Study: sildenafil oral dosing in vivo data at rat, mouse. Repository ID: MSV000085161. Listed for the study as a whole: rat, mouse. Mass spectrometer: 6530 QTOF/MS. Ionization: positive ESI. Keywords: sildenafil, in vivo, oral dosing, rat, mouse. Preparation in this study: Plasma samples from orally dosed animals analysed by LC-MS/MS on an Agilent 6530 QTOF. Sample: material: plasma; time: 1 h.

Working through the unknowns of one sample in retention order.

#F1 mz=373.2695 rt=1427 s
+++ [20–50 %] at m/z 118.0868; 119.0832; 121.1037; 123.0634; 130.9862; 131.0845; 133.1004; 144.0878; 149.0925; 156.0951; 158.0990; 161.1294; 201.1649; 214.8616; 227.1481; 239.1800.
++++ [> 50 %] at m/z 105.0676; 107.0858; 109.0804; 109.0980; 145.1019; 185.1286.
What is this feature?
Low-mass fragments fit 149.0925 C5H13N2O3+, 118.0868 C5H12NO2+, 107.0858 C8H11+.

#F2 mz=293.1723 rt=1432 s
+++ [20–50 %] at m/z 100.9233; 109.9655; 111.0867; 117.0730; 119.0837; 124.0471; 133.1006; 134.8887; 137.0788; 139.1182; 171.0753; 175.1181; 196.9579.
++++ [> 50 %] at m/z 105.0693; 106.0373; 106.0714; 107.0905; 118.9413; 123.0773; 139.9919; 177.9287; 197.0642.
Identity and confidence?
Not annotated.

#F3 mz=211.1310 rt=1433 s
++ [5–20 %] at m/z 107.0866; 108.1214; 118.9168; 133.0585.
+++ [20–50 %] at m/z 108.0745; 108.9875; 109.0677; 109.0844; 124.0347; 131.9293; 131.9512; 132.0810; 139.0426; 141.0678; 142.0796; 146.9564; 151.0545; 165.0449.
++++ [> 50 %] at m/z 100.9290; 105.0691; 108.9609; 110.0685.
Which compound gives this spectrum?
Tentative composition C10H20NaO3+. Some main peaks are unassigned, so the spectrum may be mixed.

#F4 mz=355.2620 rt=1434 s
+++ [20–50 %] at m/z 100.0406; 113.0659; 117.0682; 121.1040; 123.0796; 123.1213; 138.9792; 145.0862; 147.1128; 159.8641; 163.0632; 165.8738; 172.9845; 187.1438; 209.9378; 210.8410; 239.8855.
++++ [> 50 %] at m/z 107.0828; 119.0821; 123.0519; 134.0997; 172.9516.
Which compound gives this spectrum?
Low-mass fragments fit 147.1128 C6H15N2O2+, 145.0862 C7H13O3+, 119.0821 C4H11N2O2+.

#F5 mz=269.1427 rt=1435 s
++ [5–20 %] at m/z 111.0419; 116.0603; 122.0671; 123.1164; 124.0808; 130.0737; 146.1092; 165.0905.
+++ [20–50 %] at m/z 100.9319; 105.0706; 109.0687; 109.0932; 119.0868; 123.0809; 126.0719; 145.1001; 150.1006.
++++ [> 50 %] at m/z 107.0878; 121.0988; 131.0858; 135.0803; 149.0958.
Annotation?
Low-mass fragments fit 149.0958 C10H13O+, 135.0803 C9H11O+, 131.0858 C10H11+.

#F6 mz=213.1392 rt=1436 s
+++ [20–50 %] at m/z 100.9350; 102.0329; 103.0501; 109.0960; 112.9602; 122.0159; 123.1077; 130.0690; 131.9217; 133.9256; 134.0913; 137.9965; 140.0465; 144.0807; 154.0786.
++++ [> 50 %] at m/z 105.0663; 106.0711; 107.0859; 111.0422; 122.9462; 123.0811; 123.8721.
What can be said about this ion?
Tentative composition C14H17N2+. This spectrum alone may not be enough to confirm it. Some main peaks are unassigned, so the spectrum may be mixed.

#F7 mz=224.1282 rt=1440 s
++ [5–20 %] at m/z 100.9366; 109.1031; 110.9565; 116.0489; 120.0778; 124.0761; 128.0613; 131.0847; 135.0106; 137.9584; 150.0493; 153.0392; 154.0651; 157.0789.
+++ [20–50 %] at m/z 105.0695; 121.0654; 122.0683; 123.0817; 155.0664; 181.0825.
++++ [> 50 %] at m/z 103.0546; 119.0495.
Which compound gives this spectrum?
Tentative composition C12H18NO3+. Some main peaks are unassigned, so the spectrum may be mixed.

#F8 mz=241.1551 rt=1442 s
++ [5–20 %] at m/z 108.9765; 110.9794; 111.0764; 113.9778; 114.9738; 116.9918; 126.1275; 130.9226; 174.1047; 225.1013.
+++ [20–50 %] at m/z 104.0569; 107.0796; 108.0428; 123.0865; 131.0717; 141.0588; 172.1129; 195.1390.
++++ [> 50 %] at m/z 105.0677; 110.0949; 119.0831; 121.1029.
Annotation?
Tentative composition C12H21N2O3+. Some main peaks are unassigned, so the spectrum may be mixed.

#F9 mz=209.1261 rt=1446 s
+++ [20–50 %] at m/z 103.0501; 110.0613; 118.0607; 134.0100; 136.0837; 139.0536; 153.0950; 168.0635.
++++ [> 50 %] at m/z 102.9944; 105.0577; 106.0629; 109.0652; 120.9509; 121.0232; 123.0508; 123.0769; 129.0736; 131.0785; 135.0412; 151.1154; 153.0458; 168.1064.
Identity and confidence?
Precursor loses C6H6 to 131.0785. Low-mass fragments fit 103.0501 C3H7N2O2+.

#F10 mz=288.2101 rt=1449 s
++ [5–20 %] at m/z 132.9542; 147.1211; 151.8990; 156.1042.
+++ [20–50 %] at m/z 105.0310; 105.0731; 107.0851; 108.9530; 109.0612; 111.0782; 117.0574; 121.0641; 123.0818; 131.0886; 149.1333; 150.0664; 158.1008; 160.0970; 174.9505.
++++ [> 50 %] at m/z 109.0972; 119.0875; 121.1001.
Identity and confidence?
No annotation.

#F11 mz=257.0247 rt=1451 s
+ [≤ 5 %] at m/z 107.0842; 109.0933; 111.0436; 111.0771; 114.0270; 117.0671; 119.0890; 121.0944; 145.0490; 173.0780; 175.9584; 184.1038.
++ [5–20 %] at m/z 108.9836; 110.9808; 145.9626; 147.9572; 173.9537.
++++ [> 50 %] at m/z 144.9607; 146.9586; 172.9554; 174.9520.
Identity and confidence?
Reads as inorganic or metal-containing ion.

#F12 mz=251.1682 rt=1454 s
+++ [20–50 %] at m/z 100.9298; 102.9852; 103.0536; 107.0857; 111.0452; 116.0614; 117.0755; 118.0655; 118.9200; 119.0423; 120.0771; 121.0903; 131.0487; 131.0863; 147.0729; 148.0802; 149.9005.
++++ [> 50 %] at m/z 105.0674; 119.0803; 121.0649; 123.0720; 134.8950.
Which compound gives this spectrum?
Not annotated.

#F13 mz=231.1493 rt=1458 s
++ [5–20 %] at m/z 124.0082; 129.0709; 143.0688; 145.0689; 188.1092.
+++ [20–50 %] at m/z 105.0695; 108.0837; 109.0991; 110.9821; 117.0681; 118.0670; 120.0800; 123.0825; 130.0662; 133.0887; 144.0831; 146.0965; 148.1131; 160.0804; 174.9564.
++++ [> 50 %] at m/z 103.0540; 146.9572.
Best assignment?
Low-mass fragments fit 146.0965 C10H12N+, 105.0695 C8H9+, 103.0540 C8H7+.

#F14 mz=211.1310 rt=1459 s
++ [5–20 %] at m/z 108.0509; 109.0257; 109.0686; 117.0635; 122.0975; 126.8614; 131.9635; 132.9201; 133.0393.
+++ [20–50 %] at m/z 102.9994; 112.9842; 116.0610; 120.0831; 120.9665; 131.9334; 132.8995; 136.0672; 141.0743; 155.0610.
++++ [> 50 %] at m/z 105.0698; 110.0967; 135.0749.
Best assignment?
Low-mass fragments fit 105.0698 C8H9+.

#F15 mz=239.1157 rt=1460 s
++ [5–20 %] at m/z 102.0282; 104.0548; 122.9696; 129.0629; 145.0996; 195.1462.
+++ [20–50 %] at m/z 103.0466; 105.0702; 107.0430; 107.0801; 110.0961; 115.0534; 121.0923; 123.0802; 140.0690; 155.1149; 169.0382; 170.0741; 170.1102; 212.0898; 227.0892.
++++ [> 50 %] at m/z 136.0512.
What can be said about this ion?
Low-mass fragments fit 110.0961 C7H12N+, 105.0702 C8H9+.

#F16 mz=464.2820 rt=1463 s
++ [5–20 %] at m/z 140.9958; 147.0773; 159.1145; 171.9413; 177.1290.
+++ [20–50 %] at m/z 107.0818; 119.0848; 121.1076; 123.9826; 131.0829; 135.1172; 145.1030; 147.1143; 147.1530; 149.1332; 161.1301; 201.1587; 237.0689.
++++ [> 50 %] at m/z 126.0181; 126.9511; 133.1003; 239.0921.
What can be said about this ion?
Tentative composition C26H42NO4S+. This scan alone may not settle the call. Some main peaks are unassigned, so the spectrum may be mixed.

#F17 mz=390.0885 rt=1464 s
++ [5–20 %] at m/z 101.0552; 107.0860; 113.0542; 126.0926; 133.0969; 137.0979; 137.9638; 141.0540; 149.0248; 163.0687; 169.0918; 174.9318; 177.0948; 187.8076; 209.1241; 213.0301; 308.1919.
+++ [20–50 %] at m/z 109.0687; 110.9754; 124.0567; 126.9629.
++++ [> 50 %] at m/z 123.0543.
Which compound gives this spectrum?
Low-mass fragments fit 133.0969 C5H13N2O2+, 107.0860 C8H11+.

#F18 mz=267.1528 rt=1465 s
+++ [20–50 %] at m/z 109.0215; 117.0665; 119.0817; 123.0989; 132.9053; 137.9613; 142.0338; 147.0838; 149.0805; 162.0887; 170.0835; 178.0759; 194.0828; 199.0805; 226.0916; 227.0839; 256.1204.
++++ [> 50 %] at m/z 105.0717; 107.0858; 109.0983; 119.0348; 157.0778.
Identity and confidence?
Low-mass fragments fit 107.0858 C8H11+.

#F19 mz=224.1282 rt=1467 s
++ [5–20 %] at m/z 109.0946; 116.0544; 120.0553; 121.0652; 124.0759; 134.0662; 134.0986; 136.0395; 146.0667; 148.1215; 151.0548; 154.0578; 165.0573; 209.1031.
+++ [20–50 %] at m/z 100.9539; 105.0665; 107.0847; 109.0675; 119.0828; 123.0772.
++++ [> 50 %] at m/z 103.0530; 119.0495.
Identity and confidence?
Tentative composition C12H18NO3+. Some main peaks are unassigned, so the spectrum may be mixed.

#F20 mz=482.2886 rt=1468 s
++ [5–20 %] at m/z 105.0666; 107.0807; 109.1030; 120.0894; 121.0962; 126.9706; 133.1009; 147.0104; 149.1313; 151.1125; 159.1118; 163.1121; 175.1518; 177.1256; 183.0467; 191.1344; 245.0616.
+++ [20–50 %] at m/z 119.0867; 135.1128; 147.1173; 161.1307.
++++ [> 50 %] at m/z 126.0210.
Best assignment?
Low-mass fragments fit 163.1121 C11H15O+, 147.1173 C11H15+, 135.1128 C5H15N2O2+, 133.1009 C10H13+.

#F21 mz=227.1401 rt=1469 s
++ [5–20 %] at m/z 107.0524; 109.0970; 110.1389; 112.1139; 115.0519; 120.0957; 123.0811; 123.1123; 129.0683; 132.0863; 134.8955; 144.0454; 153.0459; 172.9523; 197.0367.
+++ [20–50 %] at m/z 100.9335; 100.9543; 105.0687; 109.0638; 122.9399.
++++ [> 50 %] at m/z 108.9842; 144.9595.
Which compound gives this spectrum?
Not annotated.

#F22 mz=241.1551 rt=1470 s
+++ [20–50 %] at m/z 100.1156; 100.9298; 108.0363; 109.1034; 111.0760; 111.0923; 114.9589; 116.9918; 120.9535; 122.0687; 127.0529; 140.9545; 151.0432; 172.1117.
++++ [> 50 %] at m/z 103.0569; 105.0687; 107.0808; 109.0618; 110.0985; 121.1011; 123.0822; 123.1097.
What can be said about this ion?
Ion formula C12H21N2O3+; adduct and structure open. Some main peaks are unassigned, so the spectrum may be mixed.
